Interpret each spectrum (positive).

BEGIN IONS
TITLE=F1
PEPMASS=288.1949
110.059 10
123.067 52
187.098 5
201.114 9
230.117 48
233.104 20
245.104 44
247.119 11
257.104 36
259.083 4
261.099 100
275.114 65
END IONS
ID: Ion formula probably C13H26N3O4+. Much of the strong signal is not assigned to this ion. Elutes at 178 s.

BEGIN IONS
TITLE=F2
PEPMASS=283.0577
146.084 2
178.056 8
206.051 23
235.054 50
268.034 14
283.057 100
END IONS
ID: Losses from the precursor: CH4S to 235.054. Tentative formulas, best first: C11H11N2O7+, score 0.18. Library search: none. Elutes at 186 s.

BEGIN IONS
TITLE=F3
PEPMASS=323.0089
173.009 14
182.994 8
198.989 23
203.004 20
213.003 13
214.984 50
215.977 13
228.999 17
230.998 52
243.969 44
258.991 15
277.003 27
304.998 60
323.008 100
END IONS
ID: Likely metal adduct ion. Estimated probability 0.51. Elutes at 356 s.

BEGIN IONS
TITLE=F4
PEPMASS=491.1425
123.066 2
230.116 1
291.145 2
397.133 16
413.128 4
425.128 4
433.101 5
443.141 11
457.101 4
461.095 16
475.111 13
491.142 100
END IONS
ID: Losses from the precursor: CH4S to 443.141. Tentative formulas, best first: C20H27O14+, score 0.21. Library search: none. Elutes at 388 s.

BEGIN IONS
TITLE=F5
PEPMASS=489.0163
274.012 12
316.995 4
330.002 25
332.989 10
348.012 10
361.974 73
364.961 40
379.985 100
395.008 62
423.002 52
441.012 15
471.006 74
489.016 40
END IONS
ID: Losses from the precursor: H2O to 471.006. Tentative formulas, best first: C17H13O17+, score 0.72; C14H17O17S+, score 0.09. If C17H13O17+: peaks explained: 471.006 C17H11O16+, 423.002 C13H11O16+. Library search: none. Elutes at 543 s.

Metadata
Species: Burkholderia cenocepacia
Acquired on: impact II
Preparation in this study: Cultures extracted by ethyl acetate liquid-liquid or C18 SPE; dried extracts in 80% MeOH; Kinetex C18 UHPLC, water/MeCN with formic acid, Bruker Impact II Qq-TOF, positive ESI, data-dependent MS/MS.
This injection: time: 24 h; medium: SCFM2; dose: 30 uM; strain: J2315; extract: C18 solid-phase extraction
Project: Burkholderia trimethoprim SCFM2vsLB
Repository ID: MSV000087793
